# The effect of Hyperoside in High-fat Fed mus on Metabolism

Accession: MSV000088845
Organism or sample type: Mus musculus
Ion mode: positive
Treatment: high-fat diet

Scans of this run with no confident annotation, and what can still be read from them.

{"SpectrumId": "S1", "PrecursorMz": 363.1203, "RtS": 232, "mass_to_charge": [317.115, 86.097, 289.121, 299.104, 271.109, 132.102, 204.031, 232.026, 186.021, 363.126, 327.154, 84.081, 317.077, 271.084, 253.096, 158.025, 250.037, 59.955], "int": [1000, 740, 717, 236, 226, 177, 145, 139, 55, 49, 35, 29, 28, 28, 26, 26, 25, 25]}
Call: Probably not a sample metabolite as such: iron adduct ion, FeC13H27N2O6+. Estimated probability 0.63.

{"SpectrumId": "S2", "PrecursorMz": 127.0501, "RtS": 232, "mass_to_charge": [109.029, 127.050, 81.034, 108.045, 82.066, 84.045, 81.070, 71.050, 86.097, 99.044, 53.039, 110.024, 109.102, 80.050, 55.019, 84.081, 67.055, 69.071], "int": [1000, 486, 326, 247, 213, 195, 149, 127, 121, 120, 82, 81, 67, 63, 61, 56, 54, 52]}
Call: Ion C5H7N2O2+, likely [M+H]+ of C5H6N2O2; structure open.

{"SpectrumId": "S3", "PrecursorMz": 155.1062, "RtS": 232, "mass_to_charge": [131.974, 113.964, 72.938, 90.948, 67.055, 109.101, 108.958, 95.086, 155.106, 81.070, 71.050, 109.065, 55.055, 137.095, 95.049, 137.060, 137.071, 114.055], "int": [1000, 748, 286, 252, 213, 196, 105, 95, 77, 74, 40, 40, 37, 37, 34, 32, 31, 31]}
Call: Ion C9H15O2+, likely [M+H]+ of C9H14O2; structure open. Some main peaks are unassigned, so the spectrum may be mixed.

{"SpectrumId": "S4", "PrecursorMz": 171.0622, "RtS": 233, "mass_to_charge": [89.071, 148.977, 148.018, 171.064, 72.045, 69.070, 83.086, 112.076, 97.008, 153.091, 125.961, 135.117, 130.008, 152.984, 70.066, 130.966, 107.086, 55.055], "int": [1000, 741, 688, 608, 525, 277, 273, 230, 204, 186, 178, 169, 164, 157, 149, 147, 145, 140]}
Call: No confident formula. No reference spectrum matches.

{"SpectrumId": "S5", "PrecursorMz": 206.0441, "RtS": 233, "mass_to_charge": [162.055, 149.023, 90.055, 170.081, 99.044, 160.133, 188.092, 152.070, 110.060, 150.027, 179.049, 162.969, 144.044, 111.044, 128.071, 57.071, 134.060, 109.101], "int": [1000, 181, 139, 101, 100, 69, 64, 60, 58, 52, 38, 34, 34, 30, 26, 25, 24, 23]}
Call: Ion C10H8NO4+, likely [M+H]+ of C10H7NO4; structure open. Estimated probability 0.76.
Annotated peaks: 149.023 = C8H5O3+; 162.055 = C9H8NO2+

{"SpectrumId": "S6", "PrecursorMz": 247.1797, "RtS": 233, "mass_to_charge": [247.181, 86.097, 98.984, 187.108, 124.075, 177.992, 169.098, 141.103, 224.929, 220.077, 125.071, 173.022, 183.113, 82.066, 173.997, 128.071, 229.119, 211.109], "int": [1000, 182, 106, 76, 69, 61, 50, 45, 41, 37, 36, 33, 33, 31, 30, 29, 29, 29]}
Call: Low-mass fragments fit 141.103 C7H13N2O+, 125.071 C6H9N2O+, 124.075 C7H10NO+, 86.097 C5H12N+. No confident formula. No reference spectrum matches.

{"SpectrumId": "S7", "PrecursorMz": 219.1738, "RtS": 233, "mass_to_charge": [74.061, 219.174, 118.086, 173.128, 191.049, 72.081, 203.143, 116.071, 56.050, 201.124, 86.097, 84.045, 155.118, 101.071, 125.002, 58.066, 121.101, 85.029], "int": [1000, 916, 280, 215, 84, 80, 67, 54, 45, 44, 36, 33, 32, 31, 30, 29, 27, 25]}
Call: Best ion formula, uncertain: C15H23O+. The call may need more than this one scan. Some main peaks are unassigned, so the spectrum may be mixed.

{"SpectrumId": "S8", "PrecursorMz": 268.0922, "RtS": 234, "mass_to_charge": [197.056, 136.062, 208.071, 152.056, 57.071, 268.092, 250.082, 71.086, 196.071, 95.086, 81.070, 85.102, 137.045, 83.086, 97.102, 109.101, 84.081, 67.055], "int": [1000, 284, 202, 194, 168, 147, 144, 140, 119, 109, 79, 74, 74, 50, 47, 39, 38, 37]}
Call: Best ion formula, uncertain: C11H14N3O5+. Estimated probability 0.72.
Annotated peaks: 57.071 = C4H9+; 71.086 = C5H11+; 81.070 = C6H9+; 83.086 = C6H11+; 95.086 = C7H11+; 196.071 = C8H10N3O3+; 197.056 = C8H9N2O4+; 208.071 = C9H10N3O3+; 250.082 = C11H12N3O4+; 268.092 = C11H14N3O5+ precursor

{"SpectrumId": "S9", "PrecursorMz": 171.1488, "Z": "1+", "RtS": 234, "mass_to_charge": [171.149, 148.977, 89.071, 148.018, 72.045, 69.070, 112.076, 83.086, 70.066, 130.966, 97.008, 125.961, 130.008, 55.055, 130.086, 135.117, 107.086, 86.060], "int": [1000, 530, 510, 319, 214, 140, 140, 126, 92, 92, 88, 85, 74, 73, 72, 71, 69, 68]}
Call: Best ion formula, uncertain: C9H19N2O+.

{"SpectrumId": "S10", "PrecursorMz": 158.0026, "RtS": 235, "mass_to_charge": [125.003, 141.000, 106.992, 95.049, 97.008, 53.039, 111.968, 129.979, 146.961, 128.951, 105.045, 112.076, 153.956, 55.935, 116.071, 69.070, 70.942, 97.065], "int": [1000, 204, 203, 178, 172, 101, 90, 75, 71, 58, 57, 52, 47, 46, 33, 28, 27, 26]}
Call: No confident formula. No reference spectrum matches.

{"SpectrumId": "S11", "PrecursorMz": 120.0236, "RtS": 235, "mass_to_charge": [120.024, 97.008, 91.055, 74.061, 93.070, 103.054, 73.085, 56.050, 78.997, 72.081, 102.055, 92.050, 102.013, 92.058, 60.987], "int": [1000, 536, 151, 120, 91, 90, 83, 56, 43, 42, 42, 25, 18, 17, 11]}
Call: No confident formula. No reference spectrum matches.

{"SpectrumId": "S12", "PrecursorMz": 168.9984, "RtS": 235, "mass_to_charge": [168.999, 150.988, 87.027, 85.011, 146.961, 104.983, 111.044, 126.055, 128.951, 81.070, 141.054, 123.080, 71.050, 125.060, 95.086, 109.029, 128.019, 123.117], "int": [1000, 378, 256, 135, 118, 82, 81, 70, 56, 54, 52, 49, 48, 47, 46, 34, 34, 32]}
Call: Ion C4H9O3S2+, likely [M+H]+ of C4H8O3S2; structure open. Estimated probability 0.78.
Ranked candidates for C4H8O3S2 [M+H]+: O=S1(=O)CCC(O)CS1 (in silico) 10%; 2,2-dioxodithian-4-ol, O=S1(=O)CC(O)CCS1 6%; 1,1-dioxo-4-sulfanylthiolan-3-ol, O=S1(=O)CC(O)C(S)C1 3%; other 81%
Annotated peaks: 71.050 = C4H7O+; 85.011 = C4H5S+; 87.027 = C4H7S+; 104.983 = C3H5S2+; 150.988 = C4H7O2S2+; 168.999 = C4H9O3S2+ precursor

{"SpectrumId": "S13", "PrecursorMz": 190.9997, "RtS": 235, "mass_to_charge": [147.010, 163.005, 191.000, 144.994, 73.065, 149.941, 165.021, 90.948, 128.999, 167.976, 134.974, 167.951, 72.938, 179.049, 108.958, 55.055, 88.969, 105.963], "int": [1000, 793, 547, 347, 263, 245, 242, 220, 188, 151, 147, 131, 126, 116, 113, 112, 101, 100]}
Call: Probably not a sample metabolite as such: iron adduct ion, FeC5H11O4+. Estimated probability 0.97.

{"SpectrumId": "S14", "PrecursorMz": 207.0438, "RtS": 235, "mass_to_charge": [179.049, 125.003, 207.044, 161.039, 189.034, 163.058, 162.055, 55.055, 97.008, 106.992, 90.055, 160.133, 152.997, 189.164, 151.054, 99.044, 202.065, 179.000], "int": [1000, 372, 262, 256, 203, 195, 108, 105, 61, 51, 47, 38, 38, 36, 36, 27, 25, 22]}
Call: Mass differences fit H2O to 189.034, CO to 179.049, CH2O2 to 161.039. No confident formula. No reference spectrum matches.

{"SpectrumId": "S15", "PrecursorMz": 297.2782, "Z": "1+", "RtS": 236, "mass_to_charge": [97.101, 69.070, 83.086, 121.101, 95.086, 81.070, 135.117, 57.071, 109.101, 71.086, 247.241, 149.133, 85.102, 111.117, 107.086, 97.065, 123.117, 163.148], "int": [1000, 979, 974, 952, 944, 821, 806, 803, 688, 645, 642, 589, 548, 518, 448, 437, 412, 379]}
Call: A weak lead: FA 18:1 methyl ester, C19H36O2, [M+H]+. Estimated probability 0.64.
Annotated peaks: 57.071 = C4H9+; 69.070 = C5H9+; 71.086 = C5H11+; 81.070 = C6H9+; 83.086 = C6H11+; 85.102 = C6H13+; 95.086 = C7H11+; 97.065 = C6H9O+; 97.101 = C7H13+; 107.086 = C8H11+; 109.101 = C8H13+; 111.117 = C8H15+; 121.101 = C9H13+; 123.117 = C9H15+; 135.117 = C10H15+; 149.133 = C11H17+; 163.148 = C12H19+; 247.241 = C18H31+

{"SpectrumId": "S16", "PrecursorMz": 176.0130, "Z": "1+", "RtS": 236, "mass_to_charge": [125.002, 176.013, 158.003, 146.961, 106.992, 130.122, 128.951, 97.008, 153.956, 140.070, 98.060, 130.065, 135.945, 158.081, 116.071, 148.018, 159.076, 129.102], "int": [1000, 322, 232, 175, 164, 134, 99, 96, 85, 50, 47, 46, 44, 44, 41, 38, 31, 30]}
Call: Mass differences fit H2O to 158.003. No confident formula. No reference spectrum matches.

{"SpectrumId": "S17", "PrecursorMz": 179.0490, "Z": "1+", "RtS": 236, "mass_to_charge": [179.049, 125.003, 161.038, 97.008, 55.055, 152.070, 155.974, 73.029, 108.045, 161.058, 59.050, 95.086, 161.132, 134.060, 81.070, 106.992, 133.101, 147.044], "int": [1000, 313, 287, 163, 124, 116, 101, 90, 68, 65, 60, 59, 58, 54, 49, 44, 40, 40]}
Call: Mass differences fit H2O to 161.038. Low-mass fragments fit 81.070 C6H9+. No confident formula. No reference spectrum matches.

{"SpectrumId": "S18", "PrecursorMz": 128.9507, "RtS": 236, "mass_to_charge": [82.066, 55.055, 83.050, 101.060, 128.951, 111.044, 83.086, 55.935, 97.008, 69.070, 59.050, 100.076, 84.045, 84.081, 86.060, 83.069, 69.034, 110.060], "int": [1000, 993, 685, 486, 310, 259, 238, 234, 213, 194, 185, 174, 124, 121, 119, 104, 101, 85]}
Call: No confident formula. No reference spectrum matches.

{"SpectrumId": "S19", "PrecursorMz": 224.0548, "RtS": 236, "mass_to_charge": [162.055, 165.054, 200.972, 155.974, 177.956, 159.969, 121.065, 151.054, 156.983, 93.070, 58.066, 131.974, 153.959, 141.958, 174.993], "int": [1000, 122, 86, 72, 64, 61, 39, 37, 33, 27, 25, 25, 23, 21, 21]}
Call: Ion C10H10NO5+, likely [M+H]+ of C10H9NO5; structure open. Class: Indoles and derivatives. Estimated probability 0.79.
Ranked candidates for C10H9NO5 [M+H]+: 2,3-dihydro-3,5-dihydroxy-2-oxo-3-indoleacetic acid, O=C(O)CC1(O)C(=O)Nc2ccc(O)cc21 40%; CC1(OC(=O)O)CC2=CC(=O)C(=O)C=C2N1 5%; 4,6-dihydroxy-2-oxo-1,3-dihydroquinoline-4-carboxylic acid, O=C1CC(O)(C(=O)O)c2cc(O)ccc2N1 4%; other 51%
Annotated peaks: 162.055 = C9H8NO2+; 165.054 = C9H9O3+

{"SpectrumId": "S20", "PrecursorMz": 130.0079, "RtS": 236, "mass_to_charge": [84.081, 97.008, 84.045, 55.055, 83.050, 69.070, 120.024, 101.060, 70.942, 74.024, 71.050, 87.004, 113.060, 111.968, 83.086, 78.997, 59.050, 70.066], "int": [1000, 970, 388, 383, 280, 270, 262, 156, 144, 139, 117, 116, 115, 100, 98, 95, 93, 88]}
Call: No confident formula. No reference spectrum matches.

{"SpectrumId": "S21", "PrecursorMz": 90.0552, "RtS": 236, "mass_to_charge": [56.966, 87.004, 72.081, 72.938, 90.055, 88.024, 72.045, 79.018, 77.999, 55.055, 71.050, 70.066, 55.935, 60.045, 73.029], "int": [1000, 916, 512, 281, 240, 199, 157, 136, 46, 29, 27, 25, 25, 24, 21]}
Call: Mass differences fit H2O to 72.045. Low-mass fragments fit 72.045 C3H6NO+. No confident formula. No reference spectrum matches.

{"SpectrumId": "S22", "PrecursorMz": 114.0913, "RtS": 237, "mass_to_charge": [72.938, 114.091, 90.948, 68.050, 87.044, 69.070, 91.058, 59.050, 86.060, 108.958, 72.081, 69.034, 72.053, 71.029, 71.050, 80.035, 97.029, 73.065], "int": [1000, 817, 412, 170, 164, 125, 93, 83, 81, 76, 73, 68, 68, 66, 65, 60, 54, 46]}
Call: Ion C6H12NO+, likely [M+H]+ of C6H11NO; structure open.

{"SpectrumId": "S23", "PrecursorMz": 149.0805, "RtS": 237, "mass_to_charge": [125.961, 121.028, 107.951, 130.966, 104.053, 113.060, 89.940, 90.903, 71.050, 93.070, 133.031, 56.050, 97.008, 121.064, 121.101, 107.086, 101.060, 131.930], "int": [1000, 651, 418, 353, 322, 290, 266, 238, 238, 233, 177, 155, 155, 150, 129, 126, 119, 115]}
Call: Ion formula C6H13O4+; adduct and structure open.

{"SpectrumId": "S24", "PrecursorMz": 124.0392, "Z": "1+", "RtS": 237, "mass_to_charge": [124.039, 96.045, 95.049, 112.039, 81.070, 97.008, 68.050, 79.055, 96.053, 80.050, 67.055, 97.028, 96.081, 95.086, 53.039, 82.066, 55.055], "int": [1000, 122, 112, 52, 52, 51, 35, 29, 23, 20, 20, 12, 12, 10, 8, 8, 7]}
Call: Best ion formula, uncertain: C6H6NO2+. The call may need more than this one scan.

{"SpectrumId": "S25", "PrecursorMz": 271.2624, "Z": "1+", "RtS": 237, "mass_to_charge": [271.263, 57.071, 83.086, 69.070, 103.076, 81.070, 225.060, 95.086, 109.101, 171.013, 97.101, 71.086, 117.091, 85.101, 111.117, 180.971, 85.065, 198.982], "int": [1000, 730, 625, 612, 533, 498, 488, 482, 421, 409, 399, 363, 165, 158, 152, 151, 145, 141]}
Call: Low-mass fragments fit 117.091 C6H13O2+, 111.117 C8H15+, 103.076 C5H11O2+, 97.101 C7H13+, 85.101 C6H13+, 85.065 C5H9O+, 83.086 C6H11+, 69.070 C5H9+. No confident formula. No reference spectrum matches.
